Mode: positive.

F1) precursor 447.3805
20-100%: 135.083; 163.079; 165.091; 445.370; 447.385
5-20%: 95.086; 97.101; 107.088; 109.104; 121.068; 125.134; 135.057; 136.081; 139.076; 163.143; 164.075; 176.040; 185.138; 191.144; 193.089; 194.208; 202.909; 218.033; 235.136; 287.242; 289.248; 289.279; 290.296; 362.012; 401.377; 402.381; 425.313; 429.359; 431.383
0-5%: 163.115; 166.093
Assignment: Ion formula C29H51O3+; adduct and structure open. A better scan would help confirm this. tR 791 s.

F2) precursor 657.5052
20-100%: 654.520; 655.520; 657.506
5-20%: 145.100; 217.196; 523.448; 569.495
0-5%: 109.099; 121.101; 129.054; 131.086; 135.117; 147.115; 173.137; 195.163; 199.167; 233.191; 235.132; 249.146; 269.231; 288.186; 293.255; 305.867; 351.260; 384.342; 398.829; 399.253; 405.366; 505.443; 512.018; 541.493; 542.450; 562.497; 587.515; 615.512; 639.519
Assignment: Low-mass fragments fit 135.117 C10H15+, 131.086 C10H11+, 121.101 C9H13+. tR 792 s.

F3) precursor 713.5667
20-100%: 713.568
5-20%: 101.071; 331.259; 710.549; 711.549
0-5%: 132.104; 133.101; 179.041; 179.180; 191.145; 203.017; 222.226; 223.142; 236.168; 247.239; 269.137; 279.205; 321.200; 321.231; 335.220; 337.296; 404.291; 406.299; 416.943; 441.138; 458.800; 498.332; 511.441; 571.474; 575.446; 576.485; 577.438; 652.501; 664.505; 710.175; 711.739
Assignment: Low-mass fragments fit 133.101 C10H13+, 101.071 C4H9N2O+. tR 800 s.

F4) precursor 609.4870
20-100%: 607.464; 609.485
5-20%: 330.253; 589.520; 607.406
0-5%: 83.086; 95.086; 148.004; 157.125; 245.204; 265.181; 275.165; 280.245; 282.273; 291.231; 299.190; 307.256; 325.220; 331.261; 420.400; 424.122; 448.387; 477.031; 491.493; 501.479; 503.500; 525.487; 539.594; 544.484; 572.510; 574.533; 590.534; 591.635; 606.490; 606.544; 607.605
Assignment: Best ion formula, uncertain: C38H66NaO4+. This ion alone may not settle the call. tR 809 s.

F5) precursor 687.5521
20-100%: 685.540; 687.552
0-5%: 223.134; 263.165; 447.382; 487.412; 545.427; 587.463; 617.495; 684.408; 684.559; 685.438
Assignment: Tentative formulas, best first: C38H75N2O8+, score 0.11. tR 848 s.

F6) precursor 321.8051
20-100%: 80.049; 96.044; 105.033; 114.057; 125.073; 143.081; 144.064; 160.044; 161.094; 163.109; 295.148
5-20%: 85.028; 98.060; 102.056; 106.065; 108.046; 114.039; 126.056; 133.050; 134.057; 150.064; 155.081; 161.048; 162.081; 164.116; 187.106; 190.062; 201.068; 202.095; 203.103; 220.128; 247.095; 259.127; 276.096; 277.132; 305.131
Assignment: Low-mass fragments fit 108.046 C6H6NO+, 106.065 C7H8N+, 102.056 C4H8NO2+, 80.049 C5H6N+. tR 896 s.

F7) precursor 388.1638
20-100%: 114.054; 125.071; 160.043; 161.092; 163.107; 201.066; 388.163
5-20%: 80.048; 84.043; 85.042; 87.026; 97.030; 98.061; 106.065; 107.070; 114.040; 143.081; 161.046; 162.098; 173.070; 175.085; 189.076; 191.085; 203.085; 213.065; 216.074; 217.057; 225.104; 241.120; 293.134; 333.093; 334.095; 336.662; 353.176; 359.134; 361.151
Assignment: Low-mass fragments fit 163.107 C6H15N2O3+, 161.092 C6H13N2O3+, 107.070 C4H11O3+, 106.065 C7H8N+, 98.061 C5H8NO+. tR 898 s.

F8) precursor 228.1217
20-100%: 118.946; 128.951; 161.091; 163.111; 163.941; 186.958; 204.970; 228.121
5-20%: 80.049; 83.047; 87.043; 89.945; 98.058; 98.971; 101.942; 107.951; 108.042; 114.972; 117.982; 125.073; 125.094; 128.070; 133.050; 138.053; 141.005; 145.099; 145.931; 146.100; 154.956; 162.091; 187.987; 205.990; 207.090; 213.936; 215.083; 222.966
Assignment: Low-mass fragments fit 161.091 C6H13N2O3+, 87.043 C4H7O2+, 80.049 C5H6N+. tR 899 s.

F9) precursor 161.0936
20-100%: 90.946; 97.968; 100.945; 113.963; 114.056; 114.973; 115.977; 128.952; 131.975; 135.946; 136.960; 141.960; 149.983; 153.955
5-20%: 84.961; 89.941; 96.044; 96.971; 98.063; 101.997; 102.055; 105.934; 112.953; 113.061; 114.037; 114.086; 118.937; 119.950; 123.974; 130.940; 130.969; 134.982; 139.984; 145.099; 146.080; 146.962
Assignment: Low-mass fragments fit 114.056 C5H8NO2+, 102.055 C4H8NO2+. tR 900 s.

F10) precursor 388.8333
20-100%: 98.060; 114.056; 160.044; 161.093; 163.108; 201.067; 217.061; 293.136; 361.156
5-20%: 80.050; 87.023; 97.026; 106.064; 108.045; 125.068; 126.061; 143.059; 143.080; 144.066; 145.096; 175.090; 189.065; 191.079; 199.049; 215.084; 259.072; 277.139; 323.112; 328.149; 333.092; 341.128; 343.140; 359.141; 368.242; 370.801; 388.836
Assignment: Low-mass fragments fit 144.066 C6H10NO3+, 114.056 C5H8NO2+, 80.050 C5H6N+. tR 900 s.

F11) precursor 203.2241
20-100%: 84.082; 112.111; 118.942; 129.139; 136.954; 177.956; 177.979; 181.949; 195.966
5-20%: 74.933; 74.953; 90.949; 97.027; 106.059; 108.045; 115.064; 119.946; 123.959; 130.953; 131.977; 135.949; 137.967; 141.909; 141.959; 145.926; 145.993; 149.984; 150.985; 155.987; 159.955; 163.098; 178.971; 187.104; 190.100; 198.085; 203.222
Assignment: Tentatively Spermine, NCCCNCCCCNCCCN (C10H26N4, [M+H]+). Some main peaks are unassigned, so the spectrum may be mixed. tR 900 s.

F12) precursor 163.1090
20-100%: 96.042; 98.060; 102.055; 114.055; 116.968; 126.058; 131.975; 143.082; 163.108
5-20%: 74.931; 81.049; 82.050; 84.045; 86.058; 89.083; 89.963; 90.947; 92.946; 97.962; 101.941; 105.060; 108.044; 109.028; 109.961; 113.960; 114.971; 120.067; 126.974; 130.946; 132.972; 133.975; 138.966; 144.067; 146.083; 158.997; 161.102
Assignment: Best ion formula, uncertain: C6H15N2O3+. The call may need more than this one scan. tR 901 s.

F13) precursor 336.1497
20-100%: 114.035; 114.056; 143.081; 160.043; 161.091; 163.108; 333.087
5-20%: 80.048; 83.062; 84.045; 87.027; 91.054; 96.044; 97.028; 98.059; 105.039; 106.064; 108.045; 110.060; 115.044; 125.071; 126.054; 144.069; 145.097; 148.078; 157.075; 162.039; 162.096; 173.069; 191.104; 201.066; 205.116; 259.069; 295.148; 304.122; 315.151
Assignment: Low-mass fragments fit 145.097 C6H13N2O2+, 143.081 C6H11N2O2+, 114.056 C5H8NO2+, 108.045 C6H6NO+, 91.054 C7H7+, 84.045 C4H6NO+. tR 902 s.

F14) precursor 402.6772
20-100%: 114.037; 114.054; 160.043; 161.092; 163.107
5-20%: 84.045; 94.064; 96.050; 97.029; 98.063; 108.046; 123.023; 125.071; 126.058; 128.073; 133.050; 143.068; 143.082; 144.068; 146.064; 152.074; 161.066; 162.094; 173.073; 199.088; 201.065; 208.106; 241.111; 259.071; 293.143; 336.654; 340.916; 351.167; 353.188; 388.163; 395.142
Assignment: Low-mass fragments fit 163.107 C6H15N2O3+, 161.092 C6H13N2O3+, 114.054 C5H8NO2+, 97.029 C5H5O2+, 84.045 C4H6NO+. tR 902 s.

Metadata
Organism: Mus musculus
Acquired on: maXis
Preparation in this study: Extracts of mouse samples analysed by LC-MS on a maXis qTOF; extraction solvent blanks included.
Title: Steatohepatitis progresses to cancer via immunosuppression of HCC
